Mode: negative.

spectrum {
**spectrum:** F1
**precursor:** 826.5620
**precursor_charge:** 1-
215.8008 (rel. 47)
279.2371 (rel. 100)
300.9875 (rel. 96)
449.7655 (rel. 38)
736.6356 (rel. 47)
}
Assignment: Tentative composition C45H81NO10P-. Much of the strong signal is not assigned to this ion. Elutes at 10.4 min. Collision energy 40.

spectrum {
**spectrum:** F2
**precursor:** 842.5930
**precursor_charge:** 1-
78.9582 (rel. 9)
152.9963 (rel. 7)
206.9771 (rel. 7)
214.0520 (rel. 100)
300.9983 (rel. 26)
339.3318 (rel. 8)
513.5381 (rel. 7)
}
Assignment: Tentative composition C46H85NO10P-. Elutes at 10.4 min. Collision energy 40.

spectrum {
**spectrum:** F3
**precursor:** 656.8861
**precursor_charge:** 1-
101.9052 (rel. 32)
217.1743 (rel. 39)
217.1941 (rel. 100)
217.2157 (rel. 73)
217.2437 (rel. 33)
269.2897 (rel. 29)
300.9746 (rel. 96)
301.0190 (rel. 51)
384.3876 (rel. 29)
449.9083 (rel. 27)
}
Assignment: Reads as inorganic or metal-containing ion. A better scan would help confirm this. Elutes at 10.4 min. Collision energy 40.

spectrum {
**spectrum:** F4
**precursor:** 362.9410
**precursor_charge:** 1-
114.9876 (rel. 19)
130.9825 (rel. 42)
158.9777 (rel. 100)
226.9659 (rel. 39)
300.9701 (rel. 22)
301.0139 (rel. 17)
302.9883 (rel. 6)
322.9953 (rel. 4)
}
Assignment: Reads as inorganic or metal-containing ion. Elutes at 10.3 min. Collision energy 40.

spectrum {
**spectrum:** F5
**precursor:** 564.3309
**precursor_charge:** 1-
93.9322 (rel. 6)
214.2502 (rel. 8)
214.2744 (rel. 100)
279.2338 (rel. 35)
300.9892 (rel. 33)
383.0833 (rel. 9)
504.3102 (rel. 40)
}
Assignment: Tentative composition C27H51NO9P-. Elutes at 10.4 min. Collision energy 40.

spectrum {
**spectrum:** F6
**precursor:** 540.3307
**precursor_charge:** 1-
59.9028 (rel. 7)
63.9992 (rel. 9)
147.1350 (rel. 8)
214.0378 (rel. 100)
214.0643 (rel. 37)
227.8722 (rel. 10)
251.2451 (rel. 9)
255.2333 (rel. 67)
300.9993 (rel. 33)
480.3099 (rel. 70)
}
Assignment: [M+HCOO]- of LPC 16:0, C24H50NO7P. Elutes at 10.4 min. Collision energy 40.

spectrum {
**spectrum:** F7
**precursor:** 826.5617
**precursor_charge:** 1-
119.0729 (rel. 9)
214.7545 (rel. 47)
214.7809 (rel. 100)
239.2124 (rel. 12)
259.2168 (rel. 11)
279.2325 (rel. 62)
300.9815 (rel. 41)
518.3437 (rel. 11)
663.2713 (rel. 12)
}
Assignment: Tentative composition C45H81NO10P-. Much of the strong signal is not assigned to this ion. Elutes at 10.2 min. Collision energy 40.

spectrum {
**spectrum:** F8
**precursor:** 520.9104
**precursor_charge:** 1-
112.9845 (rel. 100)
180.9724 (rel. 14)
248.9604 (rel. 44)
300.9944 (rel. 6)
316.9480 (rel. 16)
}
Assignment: Reads as inorganic or metal-containing ion. Elutes at 10.3 min. Collision energy 40.

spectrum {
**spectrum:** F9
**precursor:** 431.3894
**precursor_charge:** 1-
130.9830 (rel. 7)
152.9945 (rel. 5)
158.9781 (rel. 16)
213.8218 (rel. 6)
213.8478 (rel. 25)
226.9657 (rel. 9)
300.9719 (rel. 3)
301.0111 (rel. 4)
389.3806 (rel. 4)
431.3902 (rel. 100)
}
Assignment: No confident formula. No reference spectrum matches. Elutes at 10.3 min. Collision energy 40.

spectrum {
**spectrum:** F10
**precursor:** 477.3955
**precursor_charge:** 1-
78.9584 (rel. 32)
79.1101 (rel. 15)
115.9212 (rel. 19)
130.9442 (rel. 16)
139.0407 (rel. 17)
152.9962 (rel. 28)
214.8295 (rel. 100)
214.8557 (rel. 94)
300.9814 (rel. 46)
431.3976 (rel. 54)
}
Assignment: The ion is C30H53O4-. Another ion of the same compound would help confirm this. Much of the strong signal is not assigned to this ion. Elutes at 10.4 min. Collision energy 40.

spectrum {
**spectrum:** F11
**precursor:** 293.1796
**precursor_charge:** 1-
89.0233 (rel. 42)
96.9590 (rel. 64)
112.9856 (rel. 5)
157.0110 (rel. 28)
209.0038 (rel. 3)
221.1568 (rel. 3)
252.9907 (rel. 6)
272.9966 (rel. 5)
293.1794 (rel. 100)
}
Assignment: Formula candidates: C14H29O4S- 0.45. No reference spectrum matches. The spectrum may be mixed. Elutes at 10.3 min. Collision energy 40.

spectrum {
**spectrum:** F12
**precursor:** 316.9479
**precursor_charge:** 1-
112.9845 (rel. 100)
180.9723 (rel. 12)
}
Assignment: Reads as salt cluster ion (C5HO6F6Na2-). Elutes at 10.4 min. Collision energy 40.

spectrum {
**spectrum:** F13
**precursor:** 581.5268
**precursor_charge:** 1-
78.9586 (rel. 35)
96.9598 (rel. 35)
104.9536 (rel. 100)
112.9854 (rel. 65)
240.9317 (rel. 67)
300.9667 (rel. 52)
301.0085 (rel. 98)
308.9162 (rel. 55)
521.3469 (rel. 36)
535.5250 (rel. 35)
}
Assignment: Tentative composition C35H69N2O4-. Another ion of the same compound would help confirm this. Much of the strong signal is not assigned to this ion. Elutes at 10.3 min. Collision energy 40.

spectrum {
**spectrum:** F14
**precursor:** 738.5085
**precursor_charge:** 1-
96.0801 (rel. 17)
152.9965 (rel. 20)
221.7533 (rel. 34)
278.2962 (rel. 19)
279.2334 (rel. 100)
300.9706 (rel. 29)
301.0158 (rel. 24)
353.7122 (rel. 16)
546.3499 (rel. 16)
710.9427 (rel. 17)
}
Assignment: Tentative composition C41H73NO8P-. Elutes at 10.3 min. Collision energy 40.

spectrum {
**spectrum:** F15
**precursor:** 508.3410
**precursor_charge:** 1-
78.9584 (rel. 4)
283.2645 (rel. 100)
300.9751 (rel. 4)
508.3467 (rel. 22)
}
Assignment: Tentative composition C25H51NO7P-. Elutes at 10.3 min. Collision energy 40.

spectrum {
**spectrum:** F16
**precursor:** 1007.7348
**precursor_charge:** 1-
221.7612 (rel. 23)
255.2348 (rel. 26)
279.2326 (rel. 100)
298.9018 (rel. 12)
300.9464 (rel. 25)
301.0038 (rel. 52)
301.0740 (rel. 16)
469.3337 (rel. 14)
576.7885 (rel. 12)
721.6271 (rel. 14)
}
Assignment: Tentative composition C58H104O11P-. A better scan would help confirm this. Elutes at 10.3 min. Collision energy 40.

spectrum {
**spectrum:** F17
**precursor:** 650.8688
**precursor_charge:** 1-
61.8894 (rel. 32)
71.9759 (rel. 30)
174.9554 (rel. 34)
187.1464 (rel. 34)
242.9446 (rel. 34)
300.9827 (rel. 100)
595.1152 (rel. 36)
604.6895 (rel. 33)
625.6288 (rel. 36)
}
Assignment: Reads as inorganic or metal-containing ion. Elutes at 10.3 min. Collision energy 40.

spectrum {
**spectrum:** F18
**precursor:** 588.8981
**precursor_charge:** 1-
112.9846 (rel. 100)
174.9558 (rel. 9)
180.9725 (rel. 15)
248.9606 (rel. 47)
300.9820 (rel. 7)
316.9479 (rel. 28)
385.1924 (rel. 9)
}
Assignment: Reads as inorganic or metal-containing ion. Elutes at 10.4 min. Collision energy 40.

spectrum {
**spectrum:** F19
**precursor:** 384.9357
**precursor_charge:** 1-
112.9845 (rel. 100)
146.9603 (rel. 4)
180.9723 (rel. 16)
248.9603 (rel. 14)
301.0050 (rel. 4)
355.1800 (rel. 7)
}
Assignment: Reads as salt cluster ion (C6O6F9Na2-). Elutes at 10.4 min. Collision energy 40.

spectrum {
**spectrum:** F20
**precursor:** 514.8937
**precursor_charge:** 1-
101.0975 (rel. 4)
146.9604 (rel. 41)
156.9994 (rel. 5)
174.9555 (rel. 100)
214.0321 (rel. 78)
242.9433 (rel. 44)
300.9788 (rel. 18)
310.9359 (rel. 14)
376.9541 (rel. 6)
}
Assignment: Reads as inorganic or metal-containing ion. Elutes at 10.4 min. Collision energy 40.

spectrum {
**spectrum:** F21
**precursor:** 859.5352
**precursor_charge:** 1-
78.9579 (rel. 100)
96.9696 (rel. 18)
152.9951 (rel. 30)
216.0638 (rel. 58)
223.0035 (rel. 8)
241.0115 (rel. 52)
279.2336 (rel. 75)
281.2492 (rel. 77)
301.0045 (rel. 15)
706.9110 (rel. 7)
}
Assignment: The ion is C45H80O13P-. A better scan would help confirm this. Elutes at 10.3 min. Collision energy 40.

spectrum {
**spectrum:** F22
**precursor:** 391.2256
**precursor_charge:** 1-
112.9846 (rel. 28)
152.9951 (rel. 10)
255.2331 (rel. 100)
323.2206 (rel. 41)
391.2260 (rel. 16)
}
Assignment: Tentative composition C19H36O6P-. A better scan would help confirm this. The spectrum may be mixed. Elutes at 10.4 min. Collision energy 40.

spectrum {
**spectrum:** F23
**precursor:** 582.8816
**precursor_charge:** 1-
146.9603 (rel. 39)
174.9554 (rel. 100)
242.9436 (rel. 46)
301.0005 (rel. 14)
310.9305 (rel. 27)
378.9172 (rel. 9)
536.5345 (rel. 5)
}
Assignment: Reads as inorganic or metal-containing ion. Elutes at 10.3 min. Collision energy 40.

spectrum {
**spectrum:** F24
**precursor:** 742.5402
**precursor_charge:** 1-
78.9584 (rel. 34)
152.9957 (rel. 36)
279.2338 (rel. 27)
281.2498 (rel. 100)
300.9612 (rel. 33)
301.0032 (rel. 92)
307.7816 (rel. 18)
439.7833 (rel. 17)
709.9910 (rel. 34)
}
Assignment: Tentative composition C41H77NO8P-. Elutes at 10.3 min. Collision energy 40.

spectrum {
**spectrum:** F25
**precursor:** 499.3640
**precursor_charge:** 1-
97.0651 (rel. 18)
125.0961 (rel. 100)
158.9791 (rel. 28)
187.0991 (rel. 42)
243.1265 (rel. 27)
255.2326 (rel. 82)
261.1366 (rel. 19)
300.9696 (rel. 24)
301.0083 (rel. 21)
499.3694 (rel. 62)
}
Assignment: No confident formula. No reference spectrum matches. Elutes at 10.4 min. Collision energy 40.

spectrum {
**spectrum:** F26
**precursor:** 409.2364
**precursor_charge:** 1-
78.9579 (rel. 45) (O3P-)
83.0499 (rel. 6) (C5H7O-)
152.9950 (rel. 100) (C3H6O5P-)
300.9952 (rel. 37)
341.3086 (rel. 7)
409.2417 (rel. 31)
}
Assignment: Probably LPA 16:0, C19H39O7P, as [M-H]-. Elutes at 10.3 min. Collision energy 40.

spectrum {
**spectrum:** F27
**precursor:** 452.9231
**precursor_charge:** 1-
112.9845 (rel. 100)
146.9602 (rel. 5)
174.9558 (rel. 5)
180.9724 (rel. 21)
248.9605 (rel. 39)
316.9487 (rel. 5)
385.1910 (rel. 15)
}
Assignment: Reads as inorganic or metal-containing ion. Elutes at 10.4 min. Collision energy 40.

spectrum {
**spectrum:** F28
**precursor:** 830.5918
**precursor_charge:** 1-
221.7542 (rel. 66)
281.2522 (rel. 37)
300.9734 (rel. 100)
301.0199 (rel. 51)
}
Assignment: The ion is C45H85NO10P-. Elutes at 10.3 min. Collision energy 40.

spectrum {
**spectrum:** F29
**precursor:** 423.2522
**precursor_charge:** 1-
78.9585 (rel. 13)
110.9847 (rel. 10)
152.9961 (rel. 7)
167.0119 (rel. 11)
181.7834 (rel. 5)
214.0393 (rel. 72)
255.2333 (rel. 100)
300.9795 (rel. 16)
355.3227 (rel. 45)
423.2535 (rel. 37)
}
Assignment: Tentative composition C20H40O7P-. The spectrum may be mixed. Elutes at 10.3 min. Collision energy 40.

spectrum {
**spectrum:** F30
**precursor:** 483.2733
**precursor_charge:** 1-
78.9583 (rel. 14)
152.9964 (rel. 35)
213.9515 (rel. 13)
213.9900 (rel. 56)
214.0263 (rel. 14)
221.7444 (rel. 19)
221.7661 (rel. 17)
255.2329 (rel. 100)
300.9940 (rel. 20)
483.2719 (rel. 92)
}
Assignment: The ion is C22H44O9P-. Elutes at 10.4 min. Collision energy 40.

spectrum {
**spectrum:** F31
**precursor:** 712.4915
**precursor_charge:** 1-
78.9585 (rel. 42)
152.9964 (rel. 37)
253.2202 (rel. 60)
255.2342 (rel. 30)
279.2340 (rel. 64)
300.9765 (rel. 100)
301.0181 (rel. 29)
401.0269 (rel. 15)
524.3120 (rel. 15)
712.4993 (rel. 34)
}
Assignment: Tentative composition C39H71NO8P-. Elutes at 10.3 min. Collision energy 40.

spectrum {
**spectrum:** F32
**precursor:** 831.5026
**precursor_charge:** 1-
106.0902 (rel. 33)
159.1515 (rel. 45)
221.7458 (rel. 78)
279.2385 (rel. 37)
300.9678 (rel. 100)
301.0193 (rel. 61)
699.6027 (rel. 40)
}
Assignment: The ion is C43H76O13P-. A better scan would help confirm this. Much of the strong signal is not assigned to this ion. Elutes at 10.2 min. Collision energy 40.

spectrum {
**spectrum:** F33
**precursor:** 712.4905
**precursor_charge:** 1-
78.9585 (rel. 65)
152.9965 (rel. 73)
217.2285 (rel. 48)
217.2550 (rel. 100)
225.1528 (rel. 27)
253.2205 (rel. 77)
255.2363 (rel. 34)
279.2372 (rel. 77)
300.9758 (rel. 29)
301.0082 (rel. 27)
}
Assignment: The ion is C39H71NO8P-. Much of the strong signal is not assigned to this ion. Elutes at 10.3 min. Collision energy 40.

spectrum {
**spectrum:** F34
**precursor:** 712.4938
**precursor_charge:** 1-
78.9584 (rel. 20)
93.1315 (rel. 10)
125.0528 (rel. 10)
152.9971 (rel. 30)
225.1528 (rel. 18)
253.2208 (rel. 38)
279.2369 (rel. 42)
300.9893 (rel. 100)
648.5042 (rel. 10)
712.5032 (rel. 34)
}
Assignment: Tentative composition C39H71NO8P-. A better scan would help confirm this. Elutes at 10.3 min. Collision energy 40.

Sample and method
Sample origin: Triticum aestivum
MS platform: Thermo Q Exactive HF-X Orbitrap
Preparation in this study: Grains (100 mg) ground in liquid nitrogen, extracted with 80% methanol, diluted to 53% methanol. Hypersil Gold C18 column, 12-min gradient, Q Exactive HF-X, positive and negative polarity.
Sample: material: grain; strain: Zhoumai 22; method: negative polarity, C18; extract: 80% methanol; sample source: wheat grains
Data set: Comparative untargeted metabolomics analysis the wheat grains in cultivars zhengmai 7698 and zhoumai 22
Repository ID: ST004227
